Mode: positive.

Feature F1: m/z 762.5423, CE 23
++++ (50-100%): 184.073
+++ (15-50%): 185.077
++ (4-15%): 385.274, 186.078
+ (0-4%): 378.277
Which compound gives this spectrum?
Ion formula probably C44H77NO7P+. The spectrum may be mixed. RT = 455 s.
Peak formulas, by exact mass: 184.073 = C5H15NO4P+ | 385.274 = C25H37O3+

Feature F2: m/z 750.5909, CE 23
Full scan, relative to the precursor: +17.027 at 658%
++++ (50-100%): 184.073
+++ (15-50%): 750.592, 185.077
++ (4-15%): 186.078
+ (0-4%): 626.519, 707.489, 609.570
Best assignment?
Likely the lipid PC 33:0 (C41H82NO8P, [M+H]+). The selected precursor is its M+2 isotope peak. RT = 462 s

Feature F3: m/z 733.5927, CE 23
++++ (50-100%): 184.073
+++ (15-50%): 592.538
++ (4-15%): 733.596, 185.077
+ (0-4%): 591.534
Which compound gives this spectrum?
Lipid PC O-33:1 (C41H82NO7P, [M+H]+); chains and positions are not fixed. The selected precursor is its M+1 isotope peak. The spectrum may be mixed. RT = 466 s

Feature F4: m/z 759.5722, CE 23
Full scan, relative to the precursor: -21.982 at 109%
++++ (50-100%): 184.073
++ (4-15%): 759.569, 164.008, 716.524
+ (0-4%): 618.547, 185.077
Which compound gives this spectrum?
Lipid PC 34:2 (C42H80NO8P, [M+H]+); chains and positions are not fixed. The selected precursor is its M+1 isotope peak. RT = 458 s

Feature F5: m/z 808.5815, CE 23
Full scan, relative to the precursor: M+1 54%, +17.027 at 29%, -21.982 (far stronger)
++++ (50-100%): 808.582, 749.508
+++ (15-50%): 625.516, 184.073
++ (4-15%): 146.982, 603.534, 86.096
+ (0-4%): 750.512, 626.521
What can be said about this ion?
Ion formula probably C44H84NNaO8P+. Likely class: Glycerophospholipids. RT = 459 s.
Peak formulas, by exact mass: 86.096 = C5H12N+ | 146.982 = C2H5NaO4P+ | 749.508 = C41H75NaO8P+ | 808.582 = precursor

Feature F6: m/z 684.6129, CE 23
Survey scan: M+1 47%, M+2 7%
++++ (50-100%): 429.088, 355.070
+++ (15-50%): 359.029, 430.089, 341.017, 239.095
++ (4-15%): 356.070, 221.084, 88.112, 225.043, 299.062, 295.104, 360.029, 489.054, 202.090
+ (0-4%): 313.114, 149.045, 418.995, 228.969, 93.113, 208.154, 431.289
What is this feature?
Reads as siloxane background ion. RT = 464 s

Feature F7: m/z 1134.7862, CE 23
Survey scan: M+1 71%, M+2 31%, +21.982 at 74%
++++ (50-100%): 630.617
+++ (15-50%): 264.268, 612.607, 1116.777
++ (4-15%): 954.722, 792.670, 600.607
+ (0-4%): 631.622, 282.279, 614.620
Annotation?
Likely formula C60H111NO18 ([M+H]+, ion C60H112NO18+). Likely class: Sphingolipids. RT = 464 s.
Ranked candidates for C60H111NO18 [M+H]+: CCCCCCCCC=CCCCCCCCCCCCCCC(=O)NC(COC1OC(CO)C(OC2OC(CO)C(OC3OC(CO)C(O)C(O)C3O)C(O)C2O)C(O)C1O)C(O)C=CCCCCCCCCCCCCC: 30% | iGb3Cer d18:1/24:1, CCCCCCCCC=CCCCCCCCCCCCCCC(=O)NC(COC1OC(CO)C(OC2OC(CO)C(O)C(OC3OC(CO)C(O)C(O)C3O)C2O)C(O)C1O)C(O)C=CCCCCCCCCCCCCC: 12% | not listed: 58%
Peak formulas, by exact mass: 264.268 = C18H34N+ | 630.617 = C42H80NO2+ | 792.670 = C48H90NO7+ | 954.722 = C54H100NO12+ | 1116.777 = C60H110NO17+

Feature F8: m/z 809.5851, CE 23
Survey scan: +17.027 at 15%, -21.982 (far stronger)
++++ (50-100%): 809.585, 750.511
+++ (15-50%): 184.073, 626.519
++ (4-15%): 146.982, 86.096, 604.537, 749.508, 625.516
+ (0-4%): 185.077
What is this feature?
Ion formula probably C44H84NNaO8P+. Likely class: Glycerophospholipids. The selected precursor is its M+1 isotope peak. RT = 460 s

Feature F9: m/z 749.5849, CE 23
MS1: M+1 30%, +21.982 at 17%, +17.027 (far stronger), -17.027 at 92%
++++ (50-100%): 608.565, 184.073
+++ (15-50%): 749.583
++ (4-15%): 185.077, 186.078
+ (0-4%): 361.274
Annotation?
Ion formula C41H83NO8P+; adduct and structure open. The selected precursor is its M+1 isotope peak. RT = 452 s

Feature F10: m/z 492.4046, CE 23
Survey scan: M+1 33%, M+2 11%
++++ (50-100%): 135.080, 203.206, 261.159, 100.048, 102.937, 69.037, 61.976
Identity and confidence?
Ion formula probably C30H54NO4+. This scan alone may not settle the call. RT = 467 s

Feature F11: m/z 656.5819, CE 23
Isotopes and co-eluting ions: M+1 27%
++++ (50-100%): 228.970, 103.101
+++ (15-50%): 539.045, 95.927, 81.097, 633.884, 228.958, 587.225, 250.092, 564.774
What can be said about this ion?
Ion formula probably C39H78NO6+. This scan alone may not settle the call. Much of the strong signal is not assigned to this ion. RT = 465 s

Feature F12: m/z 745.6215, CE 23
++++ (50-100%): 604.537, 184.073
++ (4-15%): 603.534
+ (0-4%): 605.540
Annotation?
Ion formula C42H86N2O6P+; adduct and structure open. The spectrum may be mixed. RT = 452 s

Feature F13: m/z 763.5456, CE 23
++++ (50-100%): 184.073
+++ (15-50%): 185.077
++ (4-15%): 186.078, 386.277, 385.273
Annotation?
Ion formula probably C44H77NO7P+. Likely class: Glycerophospholipids. The selected precursor is its M+1 isotope peak. The spectrum may be mixed. RT = 456 s

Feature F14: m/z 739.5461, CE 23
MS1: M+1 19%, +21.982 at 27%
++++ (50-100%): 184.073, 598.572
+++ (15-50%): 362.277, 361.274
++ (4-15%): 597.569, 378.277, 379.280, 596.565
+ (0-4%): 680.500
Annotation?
Ion formula probably C42H77NO7P+. RT = 460 s

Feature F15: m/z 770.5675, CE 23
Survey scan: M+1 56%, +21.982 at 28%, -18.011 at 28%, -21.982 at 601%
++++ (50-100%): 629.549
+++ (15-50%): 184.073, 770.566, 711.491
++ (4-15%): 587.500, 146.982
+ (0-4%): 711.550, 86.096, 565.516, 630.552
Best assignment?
Ion formula probably C43H81NO8P+. RT = 466 s.
Peak formulas, by exact mass: 184.073 = C5H15NO4P+ | 629.549 = C41H73O4+ | 770.566 = precursor

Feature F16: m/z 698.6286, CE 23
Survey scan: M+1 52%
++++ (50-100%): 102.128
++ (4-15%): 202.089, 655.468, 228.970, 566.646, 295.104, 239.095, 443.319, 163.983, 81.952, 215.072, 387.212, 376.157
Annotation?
Ion formula probably C42H84NO6+. This scan alone may not settle the call. RT = 462 s.
Peak formulas, by exact mass: 102.128 = C6H16N+

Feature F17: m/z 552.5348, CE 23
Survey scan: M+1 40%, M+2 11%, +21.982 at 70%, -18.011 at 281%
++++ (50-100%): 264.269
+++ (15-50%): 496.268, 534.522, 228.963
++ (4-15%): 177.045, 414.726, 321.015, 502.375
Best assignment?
Ion formula C35H70NO3+; adduct and structure open. This scan alone may not settle the call. RT = 459 s

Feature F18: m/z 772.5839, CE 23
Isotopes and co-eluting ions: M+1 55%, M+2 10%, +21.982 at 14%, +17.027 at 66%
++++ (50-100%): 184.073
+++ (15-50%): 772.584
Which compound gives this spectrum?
Likely formula C43H82NO8P ([M+H]+, ion C43H83NO8P+). This scan alone may not settle the call. RT = 460 s.
Peak formulas, by exact mass: 184.073 = C5H15NO4P+ | 772.584 = precursor

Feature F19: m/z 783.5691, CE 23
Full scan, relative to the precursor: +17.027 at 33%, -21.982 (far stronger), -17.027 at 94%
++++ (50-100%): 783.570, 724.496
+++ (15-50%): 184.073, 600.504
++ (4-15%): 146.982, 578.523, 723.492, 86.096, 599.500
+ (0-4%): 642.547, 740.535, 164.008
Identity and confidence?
Ion formula probably C42H82NNaO8P+. The selected precursor is its M+1 isotope peak. RT = 451 s

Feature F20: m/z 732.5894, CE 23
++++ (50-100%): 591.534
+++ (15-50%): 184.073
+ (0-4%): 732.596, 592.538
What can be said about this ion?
Likely the lipid PC O-33:1 (C41H82NO7P, [M+H]+). The spectrum may be mixed. RT = 461 s.
Peak formulas, by exact mass: 184.073 = C5H15NO4P+ | 591.534 = C38H71O4+ | 732.596 = precursor

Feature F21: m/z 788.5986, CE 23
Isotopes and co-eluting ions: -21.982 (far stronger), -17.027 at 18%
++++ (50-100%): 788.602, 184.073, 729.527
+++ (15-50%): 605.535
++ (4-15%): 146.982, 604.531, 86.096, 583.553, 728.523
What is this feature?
Mass differences fit C3H9N to 729.527. RT = 451 s

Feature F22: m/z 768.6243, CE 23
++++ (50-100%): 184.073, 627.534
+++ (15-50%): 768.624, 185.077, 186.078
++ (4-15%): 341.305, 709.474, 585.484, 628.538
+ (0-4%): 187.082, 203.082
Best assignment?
Ion formula probably C45H87NO6P+. This ion alone may not settle the call. The spectrum may be mixed. RT = 459 s.
Peak formulas, by exact mass: 184.073 = C5H15NO4P+ | 341.305 = C21H41O3+ | 768.624 = precursor

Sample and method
Organism: Homo sapiens
Instrument: Thermo Orbitrap Exploris 240
Treatment: mock infection
Time: 72 hours post infection
Strain: HFF-hTERT fibroblasts
Material: cultured fibroblast cells
This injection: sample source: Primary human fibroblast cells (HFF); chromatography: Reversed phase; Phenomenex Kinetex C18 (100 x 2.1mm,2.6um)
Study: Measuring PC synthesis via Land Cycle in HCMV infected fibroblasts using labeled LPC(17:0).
